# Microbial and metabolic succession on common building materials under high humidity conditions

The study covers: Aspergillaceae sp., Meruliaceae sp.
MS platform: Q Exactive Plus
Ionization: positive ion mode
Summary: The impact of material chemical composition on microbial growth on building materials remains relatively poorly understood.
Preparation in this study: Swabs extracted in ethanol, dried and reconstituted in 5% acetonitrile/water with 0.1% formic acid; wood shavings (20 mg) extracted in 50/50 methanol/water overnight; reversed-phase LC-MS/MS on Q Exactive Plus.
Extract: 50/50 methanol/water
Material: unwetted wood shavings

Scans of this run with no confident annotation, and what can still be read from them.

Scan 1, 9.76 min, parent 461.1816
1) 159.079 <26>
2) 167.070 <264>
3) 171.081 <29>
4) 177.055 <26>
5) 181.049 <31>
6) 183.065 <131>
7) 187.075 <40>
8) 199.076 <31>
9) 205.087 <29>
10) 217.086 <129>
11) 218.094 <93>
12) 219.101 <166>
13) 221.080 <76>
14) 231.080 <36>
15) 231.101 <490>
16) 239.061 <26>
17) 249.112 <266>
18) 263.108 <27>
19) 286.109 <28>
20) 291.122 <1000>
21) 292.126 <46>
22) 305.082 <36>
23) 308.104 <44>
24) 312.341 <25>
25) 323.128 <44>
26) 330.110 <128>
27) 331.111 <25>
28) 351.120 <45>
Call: Tentative formulas, best first: C25H25N4O5+ 0.27.

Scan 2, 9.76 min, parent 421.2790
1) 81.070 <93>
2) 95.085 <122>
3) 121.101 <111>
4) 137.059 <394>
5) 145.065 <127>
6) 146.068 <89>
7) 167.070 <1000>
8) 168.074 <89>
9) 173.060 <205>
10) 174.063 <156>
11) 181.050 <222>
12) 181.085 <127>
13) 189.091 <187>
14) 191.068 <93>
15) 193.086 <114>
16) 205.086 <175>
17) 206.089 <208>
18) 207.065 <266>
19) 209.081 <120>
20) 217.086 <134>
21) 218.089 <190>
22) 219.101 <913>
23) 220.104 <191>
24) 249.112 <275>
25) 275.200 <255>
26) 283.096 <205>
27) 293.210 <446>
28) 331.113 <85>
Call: Fragments with one fitting formula: 121.101 C9H13+, 95.085 C7H11+, 81.070 C6H9+. Tentative formulas, best first: C21H41O8+ 0.33.

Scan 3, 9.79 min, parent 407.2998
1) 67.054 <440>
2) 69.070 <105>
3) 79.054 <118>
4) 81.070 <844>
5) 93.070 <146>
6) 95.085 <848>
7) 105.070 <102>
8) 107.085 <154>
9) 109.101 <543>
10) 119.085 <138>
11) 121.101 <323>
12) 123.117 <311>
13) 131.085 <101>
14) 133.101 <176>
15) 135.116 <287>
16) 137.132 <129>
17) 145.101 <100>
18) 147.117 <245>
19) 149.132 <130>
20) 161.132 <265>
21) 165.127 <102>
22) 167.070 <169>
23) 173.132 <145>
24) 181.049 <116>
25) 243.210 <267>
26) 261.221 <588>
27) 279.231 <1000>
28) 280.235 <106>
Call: Assigned ions: 279.231 C18H31O2+, 95.085 C7H11+, 81.070 C6H9+. C21H43O7+; most likely C21H42O7 as [M+H]+. No structure assigned. Estimated probability 0.74.

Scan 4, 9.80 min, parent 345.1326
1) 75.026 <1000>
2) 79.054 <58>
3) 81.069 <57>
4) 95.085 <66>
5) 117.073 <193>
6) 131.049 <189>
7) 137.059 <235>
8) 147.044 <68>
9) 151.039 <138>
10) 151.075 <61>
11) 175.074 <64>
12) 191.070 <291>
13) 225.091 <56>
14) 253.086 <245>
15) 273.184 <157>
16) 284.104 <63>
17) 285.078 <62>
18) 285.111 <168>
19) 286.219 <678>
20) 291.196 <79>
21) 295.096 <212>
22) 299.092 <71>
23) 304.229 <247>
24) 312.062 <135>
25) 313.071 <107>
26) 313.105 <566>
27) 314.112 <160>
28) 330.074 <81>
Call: Neutral losses: CH4O to 313.105, C2H4O2 to 285.111. Main product ions: 313.105 C18H17O5+, 253.086 C16H13O3+, 191.070 C11H11O3+, 137.059 C8H9O2+. Tentative composition C19H21O6+.

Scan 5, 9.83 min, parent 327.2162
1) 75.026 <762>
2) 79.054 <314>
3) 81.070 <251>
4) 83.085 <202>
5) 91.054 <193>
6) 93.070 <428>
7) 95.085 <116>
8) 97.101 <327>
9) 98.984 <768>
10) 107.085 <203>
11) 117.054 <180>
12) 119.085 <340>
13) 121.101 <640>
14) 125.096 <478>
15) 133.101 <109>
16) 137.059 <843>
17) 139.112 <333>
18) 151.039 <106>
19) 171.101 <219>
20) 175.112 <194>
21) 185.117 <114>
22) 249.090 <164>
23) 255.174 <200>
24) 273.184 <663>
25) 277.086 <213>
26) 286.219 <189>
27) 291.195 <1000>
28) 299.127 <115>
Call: Neutral losses: 2 H2O to 291.195, 3 H2O to 273.184. Fragments: 291.195 C18H27O3+, 273.184 C18H25O2+, 137.059 C8H9O2+. Tentative composition C18H31O5+. Estimated probability 0.85.

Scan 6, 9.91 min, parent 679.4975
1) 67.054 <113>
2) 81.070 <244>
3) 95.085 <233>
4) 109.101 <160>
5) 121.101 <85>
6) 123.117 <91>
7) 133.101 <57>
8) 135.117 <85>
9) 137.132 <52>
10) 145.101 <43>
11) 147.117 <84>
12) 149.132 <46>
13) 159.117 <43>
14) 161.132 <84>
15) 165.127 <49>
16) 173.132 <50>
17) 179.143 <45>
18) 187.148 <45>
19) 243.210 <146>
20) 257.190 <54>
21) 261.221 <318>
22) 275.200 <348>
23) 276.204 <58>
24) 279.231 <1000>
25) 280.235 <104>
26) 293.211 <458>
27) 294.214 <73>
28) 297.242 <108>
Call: Tentative formulas, best first: C36H71O11+ 0.70. The first would be C36H70O11 as [M+H]+. Under C36H71O11+: main product ions: 293.211 C18H29O3+, 279.231 C18H31O2+.

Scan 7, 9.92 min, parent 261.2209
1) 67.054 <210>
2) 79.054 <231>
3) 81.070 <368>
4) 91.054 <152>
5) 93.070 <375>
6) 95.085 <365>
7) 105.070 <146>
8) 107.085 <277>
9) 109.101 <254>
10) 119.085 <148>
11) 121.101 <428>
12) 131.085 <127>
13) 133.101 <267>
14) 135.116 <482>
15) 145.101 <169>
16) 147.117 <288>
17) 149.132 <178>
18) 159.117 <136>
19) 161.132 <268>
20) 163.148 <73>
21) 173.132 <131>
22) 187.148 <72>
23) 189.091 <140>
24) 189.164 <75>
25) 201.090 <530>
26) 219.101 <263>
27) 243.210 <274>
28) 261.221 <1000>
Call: Neutral losses: H2O to 243.210. Assigned ions: 147.117 C11H15+, 135.116 C10H15+, 121.101 C9H13+, 95.085 C7H11+, 93.070 C7H9+, 81.070 C6H9+. Ion formula C18H29O+; adduct and structure open. Estimated probability 1.00.

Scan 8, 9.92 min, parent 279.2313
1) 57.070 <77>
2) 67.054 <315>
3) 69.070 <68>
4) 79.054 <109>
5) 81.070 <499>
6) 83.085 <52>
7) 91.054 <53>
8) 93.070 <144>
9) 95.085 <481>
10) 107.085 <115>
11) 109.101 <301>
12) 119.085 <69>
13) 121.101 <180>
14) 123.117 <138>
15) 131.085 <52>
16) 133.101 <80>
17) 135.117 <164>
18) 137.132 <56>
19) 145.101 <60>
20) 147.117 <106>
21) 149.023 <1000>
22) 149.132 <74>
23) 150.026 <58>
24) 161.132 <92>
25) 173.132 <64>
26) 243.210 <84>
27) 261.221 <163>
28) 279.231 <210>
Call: Neutral losses: H2O to 261.221. Fragments: 135.117 C10H15+, 121.101 C9H13+, 109.101 C8H13+, 95.085 C7H11+, 81.070 C6H9+, 67.054 C5H7+. Ion formula C18H31O2+; adduct and structure open. Class: Fatty Acyls. May be an in-source fragment. Estimated probability 1.00.

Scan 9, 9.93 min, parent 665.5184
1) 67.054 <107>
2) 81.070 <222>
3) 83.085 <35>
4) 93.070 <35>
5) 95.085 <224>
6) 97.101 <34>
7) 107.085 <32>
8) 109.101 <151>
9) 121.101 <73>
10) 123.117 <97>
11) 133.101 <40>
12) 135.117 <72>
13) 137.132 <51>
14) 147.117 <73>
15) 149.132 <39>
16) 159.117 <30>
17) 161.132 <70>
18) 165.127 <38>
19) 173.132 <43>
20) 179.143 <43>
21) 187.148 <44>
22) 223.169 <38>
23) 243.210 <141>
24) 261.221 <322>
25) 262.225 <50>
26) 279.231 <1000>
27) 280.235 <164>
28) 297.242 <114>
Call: Peaks explained: 279.231 C18H31O2+, 261.221 C18H29O+, 95.085 C7H11+. Tentative composition C36H73O10+. Estimated probability 0.77.

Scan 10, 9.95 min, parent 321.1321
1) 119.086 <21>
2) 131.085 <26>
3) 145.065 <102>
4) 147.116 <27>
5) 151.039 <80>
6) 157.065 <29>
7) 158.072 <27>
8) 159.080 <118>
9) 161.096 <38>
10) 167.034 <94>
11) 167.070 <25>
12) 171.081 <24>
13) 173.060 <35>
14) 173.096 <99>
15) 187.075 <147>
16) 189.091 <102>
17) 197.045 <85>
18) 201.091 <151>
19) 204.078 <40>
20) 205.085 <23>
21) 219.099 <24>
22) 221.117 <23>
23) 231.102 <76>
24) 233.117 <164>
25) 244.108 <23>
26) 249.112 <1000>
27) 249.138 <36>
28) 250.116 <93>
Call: Reads as calcium adduct ion (CaC11H25N2O6+). Estimated probability 0.53.

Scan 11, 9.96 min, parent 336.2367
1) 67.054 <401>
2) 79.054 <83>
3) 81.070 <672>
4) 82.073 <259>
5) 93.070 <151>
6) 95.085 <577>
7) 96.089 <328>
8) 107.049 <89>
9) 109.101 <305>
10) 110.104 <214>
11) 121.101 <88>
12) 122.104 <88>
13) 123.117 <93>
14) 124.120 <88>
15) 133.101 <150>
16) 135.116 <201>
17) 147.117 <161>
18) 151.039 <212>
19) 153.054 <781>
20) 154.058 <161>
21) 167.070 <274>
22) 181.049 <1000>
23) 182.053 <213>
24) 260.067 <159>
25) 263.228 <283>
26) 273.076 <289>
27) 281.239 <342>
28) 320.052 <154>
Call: Tentative composition C16H34NO6+. The call may need more than this one scan. Estimated probability 0.67.

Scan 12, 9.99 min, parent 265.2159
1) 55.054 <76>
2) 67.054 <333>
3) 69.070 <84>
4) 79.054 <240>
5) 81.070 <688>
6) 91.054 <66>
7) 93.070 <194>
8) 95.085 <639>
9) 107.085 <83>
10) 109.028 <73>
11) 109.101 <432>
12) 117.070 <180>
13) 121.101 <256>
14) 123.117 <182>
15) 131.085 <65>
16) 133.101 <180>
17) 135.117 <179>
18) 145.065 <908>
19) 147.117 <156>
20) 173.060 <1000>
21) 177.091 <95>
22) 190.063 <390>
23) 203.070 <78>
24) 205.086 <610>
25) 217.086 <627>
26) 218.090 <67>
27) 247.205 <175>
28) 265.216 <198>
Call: Neutral losses: H2O to 247.205. Peaks explained: 109.101 C8H13+, 95.085 C7H11+, 81.070 C6H9+, 67.054 C5H7+. Ion formula C17H29O2+; adduct and structure open. Estimated probability 0.99.

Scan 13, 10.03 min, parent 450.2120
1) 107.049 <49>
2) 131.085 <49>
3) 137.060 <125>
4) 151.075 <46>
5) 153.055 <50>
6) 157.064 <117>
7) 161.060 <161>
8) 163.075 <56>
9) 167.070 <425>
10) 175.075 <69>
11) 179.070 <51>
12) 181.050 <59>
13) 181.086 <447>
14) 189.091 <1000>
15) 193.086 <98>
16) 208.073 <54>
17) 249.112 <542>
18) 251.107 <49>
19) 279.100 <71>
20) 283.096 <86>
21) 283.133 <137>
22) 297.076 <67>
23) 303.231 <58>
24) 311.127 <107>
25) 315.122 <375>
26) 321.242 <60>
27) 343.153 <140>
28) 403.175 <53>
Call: Assigned ions: 249.112 C14H17O4+, 189.091 C12H13O2+, 181.086 C10H13O3+, 167.070 C9H11O3+. C23H32NO8+; most likely C23H28O8 as [M+NH4]+. No structure assigned. Estimated probability 0.81.

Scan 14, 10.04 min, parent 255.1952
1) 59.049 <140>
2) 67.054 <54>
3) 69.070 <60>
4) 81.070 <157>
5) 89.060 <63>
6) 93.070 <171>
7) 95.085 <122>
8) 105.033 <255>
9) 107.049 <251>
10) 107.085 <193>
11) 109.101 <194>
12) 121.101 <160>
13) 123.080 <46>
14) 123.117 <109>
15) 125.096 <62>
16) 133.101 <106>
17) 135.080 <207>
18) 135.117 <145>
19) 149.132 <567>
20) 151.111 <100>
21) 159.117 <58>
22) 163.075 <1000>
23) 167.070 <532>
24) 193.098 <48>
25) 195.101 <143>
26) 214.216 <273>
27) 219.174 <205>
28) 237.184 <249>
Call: Neutral losses: H2O to 237.184, 2 H2O to 219.174. Main product ions: 237.184 C15H25O2+, 149.132 C11H17+, 107.049 C7H7O+, 105.033 C7H5O+. C15H27O3+; most likely C15H26O3 as [M+H]+. No structure assigned. Estimated probability 0.84.

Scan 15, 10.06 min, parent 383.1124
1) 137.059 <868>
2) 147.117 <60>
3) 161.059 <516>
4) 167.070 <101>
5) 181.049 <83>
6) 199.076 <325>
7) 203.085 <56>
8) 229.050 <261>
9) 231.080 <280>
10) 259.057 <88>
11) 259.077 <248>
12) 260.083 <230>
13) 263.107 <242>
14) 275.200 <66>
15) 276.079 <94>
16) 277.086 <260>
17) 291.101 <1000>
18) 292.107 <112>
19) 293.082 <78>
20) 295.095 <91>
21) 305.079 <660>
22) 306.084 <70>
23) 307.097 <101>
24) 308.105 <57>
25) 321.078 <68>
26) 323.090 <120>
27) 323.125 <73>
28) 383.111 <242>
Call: Likely metal adduct ion. Estimated probability 0.67.
